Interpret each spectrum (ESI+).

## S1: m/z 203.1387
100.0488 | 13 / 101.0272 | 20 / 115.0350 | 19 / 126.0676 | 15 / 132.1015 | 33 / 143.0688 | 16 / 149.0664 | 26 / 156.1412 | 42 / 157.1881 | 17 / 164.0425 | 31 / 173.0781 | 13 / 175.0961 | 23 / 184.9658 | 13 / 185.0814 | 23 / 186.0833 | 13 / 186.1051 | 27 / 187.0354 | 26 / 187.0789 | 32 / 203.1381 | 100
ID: Best ion formula, uncertain: C9H19N2O3+. This scan alone may not settle the call. Much of the strong signal is not assigned to this ion. tR 0.8 min.

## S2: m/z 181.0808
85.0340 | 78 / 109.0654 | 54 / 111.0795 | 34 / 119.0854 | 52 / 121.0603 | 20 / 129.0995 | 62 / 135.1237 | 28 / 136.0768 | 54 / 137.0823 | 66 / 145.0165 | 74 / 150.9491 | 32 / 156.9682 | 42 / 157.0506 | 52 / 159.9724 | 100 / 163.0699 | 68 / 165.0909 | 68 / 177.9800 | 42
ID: Precursor loses H2O to 163.0699, C2H4O2 to 121.0603. tR 1.0 min.

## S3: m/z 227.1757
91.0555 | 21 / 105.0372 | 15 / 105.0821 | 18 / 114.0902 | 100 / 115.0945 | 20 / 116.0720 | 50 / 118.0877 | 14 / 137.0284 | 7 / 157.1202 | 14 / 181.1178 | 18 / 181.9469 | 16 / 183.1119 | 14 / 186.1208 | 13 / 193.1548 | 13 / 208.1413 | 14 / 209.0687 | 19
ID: Ion formula C12H23N2O2+; adduct and structure open. This scan alone may not settle the call. tR 1.5 min.

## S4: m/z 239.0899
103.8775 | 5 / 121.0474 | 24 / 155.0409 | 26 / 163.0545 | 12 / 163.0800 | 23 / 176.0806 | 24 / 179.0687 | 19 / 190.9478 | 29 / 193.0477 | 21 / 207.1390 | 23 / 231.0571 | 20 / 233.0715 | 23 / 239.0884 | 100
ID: Precursor loses C2H6O to 193.0477, C2H4O2 to 179.0687. tR 1.8 min.

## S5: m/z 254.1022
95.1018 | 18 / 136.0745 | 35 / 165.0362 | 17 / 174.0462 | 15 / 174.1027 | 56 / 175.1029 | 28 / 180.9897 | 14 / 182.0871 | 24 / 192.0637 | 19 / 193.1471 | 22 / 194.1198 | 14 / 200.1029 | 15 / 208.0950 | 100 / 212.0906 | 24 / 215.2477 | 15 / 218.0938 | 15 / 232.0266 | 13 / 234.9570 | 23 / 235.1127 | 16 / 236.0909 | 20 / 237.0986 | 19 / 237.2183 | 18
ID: Precursor loses H2O to 236.0909, C2H2O to 212.0906, CH2O2 to 208.0950. Best ion formula, uncertain: C12H16NO5+. tR 2.0 min.

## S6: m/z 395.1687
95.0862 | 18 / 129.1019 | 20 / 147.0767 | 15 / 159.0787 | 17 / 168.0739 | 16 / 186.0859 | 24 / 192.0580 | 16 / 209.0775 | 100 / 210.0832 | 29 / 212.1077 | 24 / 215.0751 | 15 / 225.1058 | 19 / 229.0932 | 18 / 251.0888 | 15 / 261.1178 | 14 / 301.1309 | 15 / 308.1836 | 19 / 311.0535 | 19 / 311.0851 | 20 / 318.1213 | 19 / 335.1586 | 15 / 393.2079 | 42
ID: Small ions: 95.0862 C7H11+. tR 2.4 min.

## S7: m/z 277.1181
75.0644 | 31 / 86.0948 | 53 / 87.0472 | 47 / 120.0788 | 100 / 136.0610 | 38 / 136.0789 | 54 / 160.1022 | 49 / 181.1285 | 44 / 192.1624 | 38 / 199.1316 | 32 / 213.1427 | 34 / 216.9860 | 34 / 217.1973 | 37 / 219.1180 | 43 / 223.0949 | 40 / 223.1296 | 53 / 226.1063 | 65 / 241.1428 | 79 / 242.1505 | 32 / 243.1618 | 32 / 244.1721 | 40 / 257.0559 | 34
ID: Fragments: 223.0949 C12H15O4+, 136.0610 C4H10NO4+, 86.0948 C5H12N+. Best ion formula, uncertain: C14H17N2O4+. Much of the strong signal is not assigned to this ion. tR 2.6 min.

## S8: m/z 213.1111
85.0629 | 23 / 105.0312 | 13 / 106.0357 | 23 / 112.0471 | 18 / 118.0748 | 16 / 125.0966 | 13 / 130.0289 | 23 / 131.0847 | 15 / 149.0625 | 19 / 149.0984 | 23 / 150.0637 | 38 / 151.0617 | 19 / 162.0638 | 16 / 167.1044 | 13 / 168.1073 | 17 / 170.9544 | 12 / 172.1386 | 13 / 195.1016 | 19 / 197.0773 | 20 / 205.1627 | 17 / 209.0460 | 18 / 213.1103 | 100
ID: Precursor loses H2O to 195.1016, CH2O2 to 167.1044. tR 3.2 min.

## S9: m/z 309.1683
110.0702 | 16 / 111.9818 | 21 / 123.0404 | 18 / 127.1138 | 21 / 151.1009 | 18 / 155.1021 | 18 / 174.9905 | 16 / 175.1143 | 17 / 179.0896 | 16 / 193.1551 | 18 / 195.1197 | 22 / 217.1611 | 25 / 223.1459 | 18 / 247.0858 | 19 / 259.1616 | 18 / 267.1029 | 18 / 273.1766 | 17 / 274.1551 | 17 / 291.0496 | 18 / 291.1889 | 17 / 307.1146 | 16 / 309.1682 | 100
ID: Best ion formula, uncertain: C17H25O5+. The call may need more than this one scan. Much of the strong signal is not assigned to this ion. tR 3.6 min.

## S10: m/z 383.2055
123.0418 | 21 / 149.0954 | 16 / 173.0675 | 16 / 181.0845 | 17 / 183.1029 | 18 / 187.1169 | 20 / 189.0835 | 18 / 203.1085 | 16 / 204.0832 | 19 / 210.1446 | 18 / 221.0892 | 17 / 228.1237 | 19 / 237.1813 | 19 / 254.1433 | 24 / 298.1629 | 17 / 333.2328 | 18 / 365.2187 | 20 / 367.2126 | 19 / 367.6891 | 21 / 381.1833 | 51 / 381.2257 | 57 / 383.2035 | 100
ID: No confident match or formula. tR 3.6 min.

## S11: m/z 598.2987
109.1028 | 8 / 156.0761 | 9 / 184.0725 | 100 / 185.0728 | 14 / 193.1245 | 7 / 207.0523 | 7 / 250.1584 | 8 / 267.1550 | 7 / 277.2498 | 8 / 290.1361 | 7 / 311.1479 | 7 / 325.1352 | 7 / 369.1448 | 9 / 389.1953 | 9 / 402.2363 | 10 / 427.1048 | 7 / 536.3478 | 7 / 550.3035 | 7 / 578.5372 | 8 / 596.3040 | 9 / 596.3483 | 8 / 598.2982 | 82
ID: Small ions: 109.1028 C8H13+. tR 3.7 min.

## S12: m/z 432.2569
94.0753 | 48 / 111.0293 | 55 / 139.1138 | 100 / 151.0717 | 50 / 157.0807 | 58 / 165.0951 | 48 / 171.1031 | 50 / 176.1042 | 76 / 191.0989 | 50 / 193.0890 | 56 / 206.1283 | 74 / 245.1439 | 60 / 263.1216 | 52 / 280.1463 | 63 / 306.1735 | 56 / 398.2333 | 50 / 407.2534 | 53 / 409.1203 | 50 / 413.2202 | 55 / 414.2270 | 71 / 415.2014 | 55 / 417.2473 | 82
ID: Ion formula C21H38NO8+; adduct and structure open. This ion alone may not settle the call. tR 4.0 min.

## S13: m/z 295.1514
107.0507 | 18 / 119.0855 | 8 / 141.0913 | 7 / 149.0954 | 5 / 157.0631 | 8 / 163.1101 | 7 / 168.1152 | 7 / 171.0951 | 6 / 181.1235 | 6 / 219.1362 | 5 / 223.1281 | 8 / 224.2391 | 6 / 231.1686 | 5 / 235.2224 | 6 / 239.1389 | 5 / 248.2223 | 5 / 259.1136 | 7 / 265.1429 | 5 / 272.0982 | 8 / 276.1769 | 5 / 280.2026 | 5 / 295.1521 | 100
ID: Precursor loses CH2O to 265.1429, C5H8O4 to 163.1101, C6H10O4 to 149.0954. tR 4.4 min.

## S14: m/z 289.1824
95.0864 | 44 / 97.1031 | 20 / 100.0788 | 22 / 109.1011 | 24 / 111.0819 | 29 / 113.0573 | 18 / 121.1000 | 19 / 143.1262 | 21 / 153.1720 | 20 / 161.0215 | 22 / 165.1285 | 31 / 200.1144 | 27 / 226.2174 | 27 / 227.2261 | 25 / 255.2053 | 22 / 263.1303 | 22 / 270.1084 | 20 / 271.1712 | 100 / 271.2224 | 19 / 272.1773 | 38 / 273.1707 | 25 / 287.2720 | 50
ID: Precursor loses H2O to 271.1712. Best ion formula, uncertain: C18H25O3+. This scan alone may not settle the call. Much of the strong signal is not assigned to this ion. tR 4.5 min.

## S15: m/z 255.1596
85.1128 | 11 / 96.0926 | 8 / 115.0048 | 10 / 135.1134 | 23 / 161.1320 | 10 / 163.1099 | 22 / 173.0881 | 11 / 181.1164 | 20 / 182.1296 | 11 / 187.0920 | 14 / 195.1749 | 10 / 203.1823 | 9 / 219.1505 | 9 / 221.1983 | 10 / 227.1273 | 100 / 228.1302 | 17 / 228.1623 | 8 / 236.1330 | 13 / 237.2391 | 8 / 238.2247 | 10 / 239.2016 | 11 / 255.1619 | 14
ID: Precursor loses C2H4 to 227.1273. Likely formula C14H22O4 ([M+H]+, ion C14H23O4+). This scan alone may not settle the call. tR 4.9 min.

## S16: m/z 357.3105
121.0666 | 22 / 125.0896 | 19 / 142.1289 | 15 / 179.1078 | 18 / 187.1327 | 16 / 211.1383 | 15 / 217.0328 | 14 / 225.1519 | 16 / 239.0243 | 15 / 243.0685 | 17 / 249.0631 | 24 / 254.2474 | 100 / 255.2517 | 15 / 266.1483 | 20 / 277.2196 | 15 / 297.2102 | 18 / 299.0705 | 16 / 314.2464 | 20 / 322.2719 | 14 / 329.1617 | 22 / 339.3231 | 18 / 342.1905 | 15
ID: Precursor loses H2O + NH3 to 322.2719. Best ion formula, uncertain: C20H41N2O3+. This scan alone may not settle the call. Much of the strong signal is not assigned to this ion. tR 5.0 min.

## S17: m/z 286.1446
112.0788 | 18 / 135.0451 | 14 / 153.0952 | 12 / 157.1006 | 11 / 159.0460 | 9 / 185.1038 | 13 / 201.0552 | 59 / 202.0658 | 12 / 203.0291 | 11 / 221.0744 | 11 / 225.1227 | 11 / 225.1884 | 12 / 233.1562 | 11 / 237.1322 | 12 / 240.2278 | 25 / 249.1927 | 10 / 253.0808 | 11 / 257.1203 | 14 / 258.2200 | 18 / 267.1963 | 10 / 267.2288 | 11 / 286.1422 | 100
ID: Precursor loses C5H7NO3 to 157.1006. Assigned ions: 201.0552 C12H9O3+, 135.0451 C8H7O2+. Likely formula C17H19NO3 ([M+H]+, ion C17H20NO3+). tR 5.0 min.

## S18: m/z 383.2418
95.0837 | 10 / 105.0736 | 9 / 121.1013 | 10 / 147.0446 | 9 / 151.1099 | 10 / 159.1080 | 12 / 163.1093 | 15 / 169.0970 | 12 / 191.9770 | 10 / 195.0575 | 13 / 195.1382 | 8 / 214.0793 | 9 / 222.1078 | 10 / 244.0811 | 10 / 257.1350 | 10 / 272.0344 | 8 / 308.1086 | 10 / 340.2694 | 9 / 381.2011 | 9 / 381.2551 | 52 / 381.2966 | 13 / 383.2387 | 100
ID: Unassigned. tR 5.1 min.

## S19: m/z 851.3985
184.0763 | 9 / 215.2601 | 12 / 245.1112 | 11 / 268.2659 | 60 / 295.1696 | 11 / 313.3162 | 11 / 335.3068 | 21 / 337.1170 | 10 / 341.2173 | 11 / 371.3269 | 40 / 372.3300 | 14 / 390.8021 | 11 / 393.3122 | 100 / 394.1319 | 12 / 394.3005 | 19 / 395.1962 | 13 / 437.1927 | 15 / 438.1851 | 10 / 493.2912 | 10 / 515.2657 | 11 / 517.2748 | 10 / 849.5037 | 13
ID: Best ion formula, uncertain: C48H60NaO12+. This scan alone may not settle the call. tR 5.2 min.
Possible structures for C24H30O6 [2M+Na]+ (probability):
  Eplerenone, COC(=O)C1CC2=CC(=O)CCC2(C)C23OC2CC2(C)C(CCC24CCC(=O)O4)C13, p=0.30
  other, p=0.70

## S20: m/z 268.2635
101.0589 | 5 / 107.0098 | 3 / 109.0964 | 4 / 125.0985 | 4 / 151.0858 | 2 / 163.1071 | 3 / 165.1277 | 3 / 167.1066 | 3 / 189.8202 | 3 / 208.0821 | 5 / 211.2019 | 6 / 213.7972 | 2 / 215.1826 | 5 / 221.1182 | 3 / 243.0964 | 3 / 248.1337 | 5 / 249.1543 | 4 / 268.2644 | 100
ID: Best ion formula, uncertain: C17H34NO+. This scan alone may not settle the call. tR 5.3 min.

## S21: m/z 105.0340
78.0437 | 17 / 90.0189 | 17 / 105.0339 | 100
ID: Best ion formula, uncertain: C7H5O+. May be an in-source fragment. tR 5.4 min.

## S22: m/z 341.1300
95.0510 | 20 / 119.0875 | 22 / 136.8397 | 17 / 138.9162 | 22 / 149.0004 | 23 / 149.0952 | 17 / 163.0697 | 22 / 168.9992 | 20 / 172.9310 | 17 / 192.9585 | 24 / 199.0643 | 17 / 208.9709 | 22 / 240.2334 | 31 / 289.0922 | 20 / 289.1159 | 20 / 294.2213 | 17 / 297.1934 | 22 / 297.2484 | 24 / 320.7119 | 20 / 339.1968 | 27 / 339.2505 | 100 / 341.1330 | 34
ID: Small ions: 95.0510 C6H7O+. tR 5.5 min.

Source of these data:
Species: Homo sapiens
MS platform: maXis
Sample: clinical group: healthy; material: skin swab, chest; method: reverse phase C18, positive ESI, Maxis Impact II; time: Week 8
Title: Lululemon clothes study
Accession: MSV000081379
